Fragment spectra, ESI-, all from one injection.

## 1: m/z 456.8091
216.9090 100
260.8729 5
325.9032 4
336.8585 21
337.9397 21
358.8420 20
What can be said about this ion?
Likely inorganic or metal-containing ion. Estimated probability 0.80. Collision energy 35.

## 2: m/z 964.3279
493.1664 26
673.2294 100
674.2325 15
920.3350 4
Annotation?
Fragments: 920.3350 C35H58N3O25-, 673.2294 C25H41N2O19-. [M-H]- of C36H59N3O27; a weak lead is CC(=O)NC1C(O)CC(OCC2OC(O)C(NC(C)=O)C(OC3OC(CO)C(O)C(OC4(C(=O)O)CC(O)C(NC(C)=O)C(C(O)C(O)CO)O4)C3O)C2O)(C(=O)O)OC1C(O)C(O)CO or something close to it. Estimated probability 0.52. Collision energy 35.
Possible structures for C36H59N3O27 [M-H]- (probability): 0.15 CC(=O)NC1C(O)CC(OCC2OC(O)C(NC(C)=O)C(OC3OC(CO)C(O)C(OC4(C(=O)O)CC(O)C(NC(C)=O)C(C(O)C(O)CO)O4)C3O)C2O)(C(=O)O)OC1C(O)C(O)CO; 0.07 Disialosyl galactosyl globoside, CC(=O)NC(C=O)C(OC1OC(CO)C(O)C(OC2(C(=O)O)CC(O)C(NC(C)=O)C(C(O)C(O)CO)O2)C1O)C(O)C(O)COC1(C(=O)O)CC(O)C(NC(C)=O)C(C(O)C(O)CO)O1; 0.04 CC(=O)NC1C(O)CC(OCC2OC(O)C(NC(C)=O)C(OC3OC(CO)C(OC4(C(=O)O)CC(O)C(NC(C)=O)C(C(O)C(O)CO)O4)C(O)C3O)C2O)(C(=O)O)OC1C(O)C(O)CO; 0.04 CC(=O)NC1C(O)CC(OCC2OC(O)C(NC(C)=O)C(OC3OC(CO)C(O)C(O)C3OC3(C(=O)O)CC(O)C(NC(C)=O)C(C(O)C(O)CO)O3)C2O)(C(=O)O)OC1C(O)C(O)CO; 0.04 CC(=O)NC1C(O)CC(OCC2OC(OC3C(O)C(COC4(C(=O)O)CC(O)C(NC(C)=O)C(C(O)C(O)CO)O4)OC(O)C3NC(C)=O)C(O)C(O)C2O)(C(=O)O)OC1C(O)C(O)CO; 0.66 other

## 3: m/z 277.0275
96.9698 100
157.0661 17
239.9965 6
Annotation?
Assigned ions: 157.0661 C11H9O-, 96.9698 H2O4P-. Best ion formula, uncertain: C13H10O5P-. Estimated probability 0.55. Collision energy 35.

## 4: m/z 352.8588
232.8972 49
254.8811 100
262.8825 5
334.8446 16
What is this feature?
Likely inorganic or metal-containing ion. Estimated probability 0.65. Collision energy 35.

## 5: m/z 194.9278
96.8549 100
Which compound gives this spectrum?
Likely inorganic or metal-containing ion. Estimated probability 0.65. Collision energy 35.

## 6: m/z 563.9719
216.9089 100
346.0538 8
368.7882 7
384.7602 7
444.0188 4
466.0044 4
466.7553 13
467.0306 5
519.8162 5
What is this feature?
Likely inorganic or metal-containing ion. Estimated probability 0.80. Collision energy 35.

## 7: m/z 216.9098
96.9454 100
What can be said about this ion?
Likely inorganic or metal-containing ion. Estimated probability 0.65. Collision energy 35.

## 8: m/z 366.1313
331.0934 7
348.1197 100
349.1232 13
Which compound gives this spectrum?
Mass differences fit H2O to 348.1197. Peaks explained: 348.1197 C16H18N3O6-, 331.0934 C16H15N2O6-. [M-H]- of C16H21N3O7; a weak lead is Asp-Ala-Tyr, CC(NC(=O)C(N)CC(=O)O)C(=O)NC(Cc1ccc(O)cc1)C(=O)O or something close to it. Estimated probability 0.51. Collision energy 35.
Possible structures for C16H21N3O7 [M-H]- (probability): 0.39 Asp-Ala-Tyr, CC(NC(=O)C(N)CC(=O)O)C(=O)NC(Cc1ccc(O)cc1)C(=O)O; 0.61 other

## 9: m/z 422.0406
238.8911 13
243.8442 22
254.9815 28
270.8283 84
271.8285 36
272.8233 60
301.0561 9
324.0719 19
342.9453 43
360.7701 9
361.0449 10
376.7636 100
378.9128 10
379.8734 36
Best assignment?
Likely inorganic or metal-containing ion. Estimated probability 0.80. Collision energy 35.

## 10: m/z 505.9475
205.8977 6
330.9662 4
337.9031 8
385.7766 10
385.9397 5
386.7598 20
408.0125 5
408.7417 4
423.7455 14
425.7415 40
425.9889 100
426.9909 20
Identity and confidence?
Likely inorganic or metal-containing ion. Estimated probability 0.65. Collision energy 35.

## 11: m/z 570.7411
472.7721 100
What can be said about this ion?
Likely inorganic or metal-containing ion. Estimated probability 0.80. Collision energy 35.

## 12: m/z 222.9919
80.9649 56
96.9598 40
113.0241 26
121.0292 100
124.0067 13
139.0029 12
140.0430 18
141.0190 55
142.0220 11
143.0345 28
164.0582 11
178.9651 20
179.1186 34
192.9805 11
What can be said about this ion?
Mass differences fit CH2O to 192.9805, SO3 to 143.0345. Best ion formula, uncertain: C6H7O7S-. Estimated probability 0.58. Collision energy 35.

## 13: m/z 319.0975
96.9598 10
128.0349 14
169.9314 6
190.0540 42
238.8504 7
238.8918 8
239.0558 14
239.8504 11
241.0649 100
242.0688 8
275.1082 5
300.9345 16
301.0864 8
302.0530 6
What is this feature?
Mass differences fit C5H7NO3 to 190.0540. Best ion formula, uncertain: C12H19N2O6S-. Estimated probability 0.65. Collision energy 35.

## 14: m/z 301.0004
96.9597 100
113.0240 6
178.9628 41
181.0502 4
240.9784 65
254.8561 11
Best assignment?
Likely inorganic or metal-containing ion. Estimated probability 0.80. Collision energy 35.

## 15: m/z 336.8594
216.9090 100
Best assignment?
Likely inorganic or metal-containing ion. Estimated probability 0.80. Collision energy 35.

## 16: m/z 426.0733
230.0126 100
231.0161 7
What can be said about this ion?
Best ion formula, uncertain: C18H15F3N3O4S-. Estimated probability 0.58. Collision energy 35.

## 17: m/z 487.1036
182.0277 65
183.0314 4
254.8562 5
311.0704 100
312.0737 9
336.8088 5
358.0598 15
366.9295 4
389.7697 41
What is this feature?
Mass differences fit C5H7NO3 to 358.0598, C6H8O6 to 311.0704. Likely formula C19H24N2O11S ([M-H]-, ion C19H23N2O11S-). Class: Carboxylic acids and derivatives. Estimated probability 0.88. Collision energy 35.

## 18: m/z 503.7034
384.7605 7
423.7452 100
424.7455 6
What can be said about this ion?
Likely inorganic or metal-containing ion. Estimated probability 0.80. Collision energy 35.

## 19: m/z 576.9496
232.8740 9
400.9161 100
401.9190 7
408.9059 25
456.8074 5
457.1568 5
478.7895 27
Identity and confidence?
Likely inorganic or metal-containing ion. Estimated probability 0.65. Collision energy 35.

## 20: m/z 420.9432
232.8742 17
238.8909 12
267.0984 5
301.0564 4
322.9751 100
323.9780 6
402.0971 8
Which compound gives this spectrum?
Likely inorganic or metal-containing ion. Estimated probability 0.65. Collision energy 35.

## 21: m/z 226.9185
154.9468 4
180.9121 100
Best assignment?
Likely inorganic or metal-containing ion. Estimated probability 0.80. Collision energy 35.

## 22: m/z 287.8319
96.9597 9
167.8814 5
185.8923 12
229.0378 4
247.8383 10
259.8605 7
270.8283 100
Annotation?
Likely inorganic or metal-containing ion. Estimated probability 0.65. Collision energy 35.

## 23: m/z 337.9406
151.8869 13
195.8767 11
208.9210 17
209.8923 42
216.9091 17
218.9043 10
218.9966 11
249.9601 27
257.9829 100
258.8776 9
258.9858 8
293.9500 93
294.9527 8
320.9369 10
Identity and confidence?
Likely inorganic or metal-containing ion. Estimated probability 0.65. Collision energy 35.

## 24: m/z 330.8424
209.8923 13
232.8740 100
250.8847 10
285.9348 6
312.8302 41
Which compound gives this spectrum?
Likely inorganic or metal-containing ion. Estimated probability 0.80. Collision energy 35.

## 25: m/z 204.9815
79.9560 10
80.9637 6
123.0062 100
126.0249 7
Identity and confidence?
Likely formula C6H6O6S ([M-H]-, ion C6H5O6S-). Much of the strong signal is not assigned to this ion. Collision energy 35.

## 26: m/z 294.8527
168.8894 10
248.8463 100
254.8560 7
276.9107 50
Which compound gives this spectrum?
Likely inorganic or metal-containing ion. Estimated probability 0.80. Collision energy 35.

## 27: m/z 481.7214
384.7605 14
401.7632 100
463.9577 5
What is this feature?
Likely inorganic or metal-containing ion. Estimated probability 0.80. Collision energy 35.

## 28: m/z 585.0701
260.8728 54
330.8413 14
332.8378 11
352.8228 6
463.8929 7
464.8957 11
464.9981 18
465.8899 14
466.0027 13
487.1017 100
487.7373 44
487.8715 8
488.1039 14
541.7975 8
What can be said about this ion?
Likely inorganic or metal-containing ion. Estimated probability 0.65. Collision energy 35.

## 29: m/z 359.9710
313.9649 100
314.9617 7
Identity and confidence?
Likely inorganic or metal-containing ion. Estimated probability 0.80. Collision energy 35.
